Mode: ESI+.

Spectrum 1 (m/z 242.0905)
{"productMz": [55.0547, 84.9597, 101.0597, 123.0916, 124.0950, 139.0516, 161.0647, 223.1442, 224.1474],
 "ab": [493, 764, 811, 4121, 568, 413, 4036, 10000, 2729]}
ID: Low-mass fragments fit 123.0916 C7H11N2+, 101.0597 C5H9O2+. Observed at 1.0 min.

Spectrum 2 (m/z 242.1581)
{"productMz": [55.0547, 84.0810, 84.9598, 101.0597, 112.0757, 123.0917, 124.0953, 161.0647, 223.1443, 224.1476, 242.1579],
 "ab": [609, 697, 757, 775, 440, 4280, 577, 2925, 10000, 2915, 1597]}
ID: Likely formula C12H20N2O3 ([M+H]+, ion C12H21N2O3+). The selected precursor is its M+1 isotope peak. Observed at 1.1 min.

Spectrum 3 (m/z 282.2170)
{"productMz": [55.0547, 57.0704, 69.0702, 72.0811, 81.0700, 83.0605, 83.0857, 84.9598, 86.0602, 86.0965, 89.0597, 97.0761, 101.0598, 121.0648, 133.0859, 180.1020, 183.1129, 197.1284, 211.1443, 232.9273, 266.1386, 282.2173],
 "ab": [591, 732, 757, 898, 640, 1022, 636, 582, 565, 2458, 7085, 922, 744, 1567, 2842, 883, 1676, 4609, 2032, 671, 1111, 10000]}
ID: Tentative composition C15H28N3O2+. This scan alone may not settle the call. Observed at 1.1 min.
Peak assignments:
  55.0547 C4H7+
  57.0704 C4H9+
  69.0702 C5H9+
  72.0811 C4H10N+
  81.0700 C6H9+
  83.0605 C4H7N2+ (loss of C11H21NO2)
  83.0857 C6H11+ (loss of C9H17N3O2)
  86.0602 C4H8NO+ (loss of C11H20N2O)
  86.0965 C5H12N+ (loss of C10H16N2O2)
  97.0761 C5H9N2+ (loss of C10H19NO2)
  101.0598 C5H9O2+ (loss of C10H19N3)
  121.0648 C8H9O+ (loss of C7H19N3O)
  180.1020 C10H14NO2+ (loss of C5H14N2)
  183.1129 C9H15N2O2+ (loss of C6H13N)
  197.1284 C10H17N2O2+ (loss of C5H11N)
  211.1443 C11H19N2O2+ (loss of C4H9N)
  282.2173 precursor

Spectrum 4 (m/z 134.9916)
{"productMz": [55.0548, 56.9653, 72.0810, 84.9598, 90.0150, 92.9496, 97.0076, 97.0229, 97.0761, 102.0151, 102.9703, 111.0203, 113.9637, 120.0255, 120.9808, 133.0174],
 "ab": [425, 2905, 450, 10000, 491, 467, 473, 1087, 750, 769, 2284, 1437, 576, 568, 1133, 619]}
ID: Likely inorganic or metal-containing ion. This scan alone may not settle the call. Observed at 1.1 min.

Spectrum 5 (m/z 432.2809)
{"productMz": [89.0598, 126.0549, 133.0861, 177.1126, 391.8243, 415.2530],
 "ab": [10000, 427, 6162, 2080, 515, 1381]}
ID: Likely Nonaethylene glycol, OCCOCCOCCOCCOCCOCCOCCOCCOCCO (C18H38O10, [M+NH4]+). Likely class: Organooxygen compounds. Observed at 1.1 min.
Peak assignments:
  89.0598 C4H9O2+ from *CCOCCO
  177.1126 C8H17O4+ from *CCOCCOCCOCCO
  415.2530 C18H39O10+ (loss of NH3)
Chance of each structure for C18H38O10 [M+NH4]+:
  Nonaethylene glycol, OCCOCCOCCOCCOCCOCCOCCOCCOCCO: 0.86
  something else: 0.14

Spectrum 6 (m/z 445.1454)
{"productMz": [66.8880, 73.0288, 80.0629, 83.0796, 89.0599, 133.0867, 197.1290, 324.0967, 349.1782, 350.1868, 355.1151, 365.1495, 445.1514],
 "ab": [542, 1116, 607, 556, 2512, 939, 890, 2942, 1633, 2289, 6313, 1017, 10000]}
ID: Low-mass fragments fit 89.0599 C4H9O2+, 73.0288 C3H5O2+. Often a marker: 89.0599 (polyethylene glycol unit); isomers are possible. Observed at 1.1 min.

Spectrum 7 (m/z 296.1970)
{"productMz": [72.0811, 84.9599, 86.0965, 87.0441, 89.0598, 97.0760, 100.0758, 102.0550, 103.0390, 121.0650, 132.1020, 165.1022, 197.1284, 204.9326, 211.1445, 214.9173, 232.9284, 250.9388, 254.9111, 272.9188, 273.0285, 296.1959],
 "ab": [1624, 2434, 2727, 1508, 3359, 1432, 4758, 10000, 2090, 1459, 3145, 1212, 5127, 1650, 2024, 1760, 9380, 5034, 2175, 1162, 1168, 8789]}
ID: Tentative composition C15H26N3O3+. This scan alone may not settle the call. Observed at 1.1 min.
Peak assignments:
  72.0811 C4H10N+
  86.0965 C5H12N+
  87.0441 C4H7O2+
  97.0760 C5H9N2+ (loss of C10H17NO3)
  100.0758 C5H10NO+ (loss of C10H16N2O2)
  102.0550 C4H8NO2+ (loss of C11H18N2O)
  103.0390 C4H7O3+ (loss of C11H19N3)
  121.0650 C8H9O+ (loss of C7H17N3O2)
  132.1020 C6H14NO2+ (loss of C9H12N2O)
  165.1022 C9H13N2O+ (loss of C6H13NO2)
  197.1284 C10H17N2O2+ (loss of C5H9NO)
  211.1445 C11H19N2O2+ (loss of C4H7NO)
  296.1959 precursor

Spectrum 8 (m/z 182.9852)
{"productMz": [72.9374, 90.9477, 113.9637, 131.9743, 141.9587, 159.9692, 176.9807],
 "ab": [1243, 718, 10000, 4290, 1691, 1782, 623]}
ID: Likely inorganic or metal-containing ion. Observed at 1.1 min.

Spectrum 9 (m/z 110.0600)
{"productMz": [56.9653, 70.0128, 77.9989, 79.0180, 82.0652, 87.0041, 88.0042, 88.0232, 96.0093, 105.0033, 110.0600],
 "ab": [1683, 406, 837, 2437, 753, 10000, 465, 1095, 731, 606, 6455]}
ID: Tentative composition C6H8NO+. This scan alone may not settle the call. Much of the strong signal is not assigned to this ion. Observed at 1.1 min.

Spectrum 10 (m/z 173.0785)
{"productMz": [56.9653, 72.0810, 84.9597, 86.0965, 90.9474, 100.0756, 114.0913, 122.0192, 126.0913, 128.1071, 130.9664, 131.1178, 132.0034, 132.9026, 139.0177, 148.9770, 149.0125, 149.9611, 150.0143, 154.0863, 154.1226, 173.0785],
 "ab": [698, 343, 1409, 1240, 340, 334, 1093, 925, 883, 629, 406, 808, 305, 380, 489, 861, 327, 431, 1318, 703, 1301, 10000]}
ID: Low-mass fragments fit 100.0756 C5H10NO+. Observed at 1.1 min.

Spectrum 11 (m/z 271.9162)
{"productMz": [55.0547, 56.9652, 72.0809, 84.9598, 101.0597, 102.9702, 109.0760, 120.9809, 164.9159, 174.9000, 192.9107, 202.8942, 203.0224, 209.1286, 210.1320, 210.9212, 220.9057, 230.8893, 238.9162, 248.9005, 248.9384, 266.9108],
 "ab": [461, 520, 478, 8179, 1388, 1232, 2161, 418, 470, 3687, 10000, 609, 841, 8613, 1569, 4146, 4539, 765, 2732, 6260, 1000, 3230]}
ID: Likely inorganic or metal-containing ion. Observed at 1.1 min.

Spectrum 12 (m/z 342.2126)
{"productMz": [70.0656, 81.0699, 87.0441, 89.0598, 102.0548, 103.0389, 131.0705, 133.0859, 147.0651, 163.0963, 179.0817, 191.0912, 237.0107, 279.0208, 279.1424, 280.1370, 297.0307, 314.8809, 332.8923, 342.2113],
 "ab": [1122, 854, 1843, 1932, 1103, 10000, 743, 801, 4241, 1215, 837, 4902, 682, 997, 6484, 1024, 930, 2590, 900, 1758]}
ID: Likely formula C14H28O8 ([M+NH4]+, ion C14H32NO8+). Observed at 1.1 min.
Peak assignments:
  81.0699 C6H9+
  87.0441 C4H7O2+
  89.0598 C4H9O2+
  103.0389 C4H7O3+
  131.0705 C6H11O3+
  147.0651 C6H11O4+ (loss of C8H21NO4)
  163.0963 C7H15O4+ (loss of C7H17NO4)
  342.2113 precursor
Chance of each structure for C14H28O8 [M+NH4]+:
  CCOC(=O)COCCOCCOCCOCCOCCO: 0.07
  CCOC(COCCOCCOCCOCC(=O)O)OCC (in silico): 0.05
  something else: 0.88

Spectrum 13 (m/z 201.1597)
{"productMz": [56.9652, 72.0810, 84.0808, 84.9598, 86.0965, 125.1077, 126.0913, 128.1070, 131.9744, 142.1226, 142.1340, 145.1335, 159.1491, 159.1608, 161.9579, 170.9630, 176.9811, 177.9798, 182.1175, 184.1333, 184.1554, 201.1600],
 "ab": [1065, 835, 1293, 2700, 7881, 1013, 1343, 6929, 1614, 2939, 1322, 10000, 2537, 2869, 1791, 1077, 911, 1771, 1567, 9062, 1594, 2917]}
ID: Likely formula C10H20N2O2 ([M+H]+, ion C10H21N2O2+). Observed at 1.1 min.
Peak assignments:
  72.0810 C4H10N+ (loss of C6H11NO2)
  84.0808 C5H10N+ (loss of C5H11NO2)
  86.0965 C5H12N+ (loss of C5H9NO2)
  125.1077 C7H13N2+ (loss of C3H8O2)
  126.0913 C7H12NO+ (loss of C3H9NO)
  128.1070 C7H14NO+ (loss of C3H7NO)
  142.1226 C8H16NO+ (loss of C2H5NO)
  145.1335 C7H17N2O+ (loss of C3H4O)
  159.1491 C8H19N2O+ (loss of C2H2O)
  184.1333 C10H18NO2+ (loss of NH3)
  201.1600 precursor
Chance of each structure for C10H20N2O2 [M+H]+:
  CCC(=O)NCCCCCNC(C)=O (in silico): 0.11
  something else: 0.89

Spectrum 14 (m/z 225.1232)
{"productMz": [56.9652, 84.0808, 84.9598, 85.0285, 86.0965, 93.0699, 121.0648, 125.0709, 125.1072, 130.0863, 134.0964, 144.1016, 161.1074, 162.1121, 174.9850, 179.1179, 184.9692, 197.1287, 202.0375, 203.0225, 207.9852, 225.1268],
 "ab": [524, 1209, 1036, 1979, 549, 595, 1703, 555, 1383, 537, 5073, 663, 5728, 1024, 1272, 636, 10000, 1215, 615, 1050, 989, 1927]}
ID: Tentative composition C11H17N2O3+. Observed at 1.1 min.
Peak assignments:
  84.0808 C5H10N+ (loss of C6H7NO3)
  85.0285 C4H5O2+ (loss of C7H12N2O)
  86.0965 C5H12N+ (loss of C6H5NO3)
  93.0699 C7H9+ (loss of C4H8N2O3)
  121.0648 C8H9O+ (loss of C3H8N2O2)
  125.0709 C6H9N2O+ (loss of C5H8O2)
  125.1072 C7H13N2+ (loss of C4H4O3)
  130.0863 C6H12NO2+ (loss of C5H5NO)
  134.0964 C9H12N+ (loss of C2H5NO3)
  144.1016 C7H14NO2+ (loss of C4H3NO)
  161.1074 C10H13N2+ (loss of CH2O2 + H2O)
  179.1179 C10H15N2O+ (loss of CH2O2)
  197.1287 C10H17N2O2+ (loss of CO)

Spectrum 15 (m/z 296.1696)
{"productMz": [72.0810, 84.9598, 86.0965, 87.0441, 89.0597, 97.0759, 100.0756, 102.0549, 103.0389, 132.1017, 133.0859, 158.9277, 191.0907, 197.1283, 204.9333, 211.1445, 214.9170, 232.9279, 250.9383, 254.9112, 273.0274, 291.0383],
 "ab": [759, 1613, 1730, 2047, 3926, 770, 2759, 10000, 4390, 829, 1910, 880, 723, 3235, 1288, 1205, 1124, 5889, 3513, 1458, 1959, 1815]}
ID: Likely formula C12H25NO7 ([M+H]+, ion C12H26NO7+). Observed at 1.1 min.
Peak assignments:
  72.0810 C4H10N+
  86.0965 C5H12N+
  87.0441 C4H7O2+
  89.0597 C4H9O2+
  100.0756 C5H10NO+ (loss of C7H16O6)
  102.0549 C4H8NO2+ (loss of C8H18O5)
  103.0389 C4H7O3+ (loss of C8H19NO4)
  132.1017 C6H14NO2+ (loss of C6H12O5)
  191.0907 C8H15O5+ (loss of C4H11NO2)
Chance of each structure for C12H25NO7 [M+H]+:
  NC(=O)COCCOCCOCCOCCOCCO: 0.19
  NCC(=O)OCCOCCOCCOCCOCCO (in silico): 0.06
  something else: 0.75

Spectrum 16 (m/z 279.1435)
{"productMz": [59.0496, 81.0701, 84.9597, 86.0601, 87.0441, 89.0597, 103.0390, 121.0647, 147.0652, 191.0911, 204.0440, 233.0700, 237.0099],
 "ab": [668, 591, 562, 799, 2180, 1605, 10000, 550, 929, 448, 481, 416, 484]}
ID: Likely formula C12H22O7 ([M+H]+, ion C12H23O7+). This scan alone may not settle the call. Observed at 1.2 min.
Peak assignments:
  59.0496 C3H7O+
  81.0701 C6H9+ (loss of C6H14O7)
  87.0441 C4H7O2+ (loss of C8H16O5)
  89.0597 C4H9O2+ (loss of C8H14O5)
  103.0390 C4H7O3+ (loss of C8H16O4)
  121.0647 C8H9O+ (loss of C4H14O6)
  147.0652 C6H11O4+ (loss of C6H12O3)
  191.0911 C8H15O5+ (loss of C4H8O2)

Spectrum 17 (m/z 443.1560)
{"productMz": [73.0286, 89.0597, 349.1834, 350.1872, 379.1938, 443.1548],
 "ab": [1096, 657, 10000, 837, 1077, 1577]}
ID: Low-mass fragments fit 89.0597 C4H9O2+, 73.0286 C3H5O2+. Observed at 1.2 min.

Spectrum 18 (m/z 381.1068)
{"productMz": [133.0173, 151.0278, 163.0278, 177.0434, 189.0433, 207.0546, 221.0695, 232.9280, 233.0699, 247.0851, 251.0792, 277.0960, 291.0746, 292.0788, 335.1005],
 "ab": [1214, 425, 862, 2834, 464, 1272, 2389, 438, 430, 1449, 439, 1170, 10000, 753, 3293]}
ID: Mass differences fit CH2O2 to 335.1005. Ranked ion formulas (unconfirmed): C12H21N4O8S+ 0.50. If right, neutral C12H20N4O8S, [M+H]+. Assuming C12H21N4O8S+: fragment formulas: 335.1005 C11H19N4O6S+, 291.0746 C9H15N4O5S+, 277.0960 C9H17N4O4S+, 247.0851 C8H15N4O3S+, 233.0699 C7H13N4O3S+, 221.0695 C6H13N4O3S+, 207.0546 C5H11N4O3S+, 189.0433 C5H9N4O2S+, 177.0434 C4H9N4O2S+. Observed at 1.2 min.

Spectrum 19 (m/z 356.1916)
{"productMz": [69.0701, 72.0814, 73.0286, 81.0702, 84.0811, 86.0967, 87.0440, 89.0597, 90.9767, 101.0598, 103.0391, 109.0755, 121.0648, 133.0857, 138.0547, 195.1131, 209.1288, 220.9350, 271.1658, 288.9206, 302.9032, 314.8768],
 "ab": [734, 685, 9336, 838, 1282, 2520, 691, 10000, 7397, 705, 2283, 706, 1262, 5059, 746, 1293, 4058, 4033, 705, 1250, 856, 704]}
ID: Tentative composition C14H30NO9+. Observed at 1.2 min.
Peak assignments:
  69.0701 C5H9+
  73.0286 C3H5O2+
  81.0702 C6H9+
  87.0440 C4H7O2+
  89.0597 C4H9O2+
  101.0598 C5H9O2+
  103.0391 C4H7O3+
  121.0648 C8H9O+

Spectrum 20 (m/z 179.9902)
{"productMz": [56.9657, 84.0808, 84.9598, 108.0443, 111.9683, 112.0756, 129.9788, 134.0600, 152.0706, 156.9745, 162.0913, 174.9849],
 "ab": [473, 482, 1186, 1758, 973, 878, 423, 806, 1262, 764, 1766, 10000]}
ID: No confident match or formula. Observed at 1.2 min.

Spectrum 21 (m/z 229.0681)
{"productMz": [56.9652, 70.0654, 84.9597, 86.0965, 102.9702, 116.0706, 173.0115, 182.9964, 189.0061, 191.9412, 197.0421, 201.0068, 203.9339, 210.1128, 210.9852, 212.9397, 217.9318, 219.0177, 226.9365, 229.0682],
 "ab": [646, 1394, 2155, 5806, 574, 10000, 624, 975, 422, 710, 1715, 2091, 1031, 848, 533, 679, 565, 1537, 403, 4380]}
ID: Mass differences fit CH4O to 197.0421. Low-mass fragments fit 70.0654 C4H8N+. Observed at 1.2 min.

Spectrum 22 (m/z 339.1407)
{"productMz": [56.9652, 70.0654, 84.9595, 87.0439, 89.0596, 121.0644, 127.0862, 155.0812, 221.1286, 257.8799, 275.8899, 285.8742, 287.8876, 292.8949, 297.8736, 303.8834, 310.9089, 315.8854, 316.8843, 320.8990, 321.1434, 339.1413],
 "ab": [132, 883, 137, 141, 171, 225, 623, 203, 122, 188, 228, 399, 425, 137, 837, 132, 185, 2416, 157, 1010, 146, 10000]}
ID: Low-mass fragments fit 89.0596 C4H9O2+, 87.0439 C4H7O2+, 70.0654 C4H8N+. Often a marker: 70.0654 (proline immonium); isomers are possible. Observed at 1.2 min.

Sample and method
Source: Homo sapiens
Mass spectrometer: Q Exactive
Study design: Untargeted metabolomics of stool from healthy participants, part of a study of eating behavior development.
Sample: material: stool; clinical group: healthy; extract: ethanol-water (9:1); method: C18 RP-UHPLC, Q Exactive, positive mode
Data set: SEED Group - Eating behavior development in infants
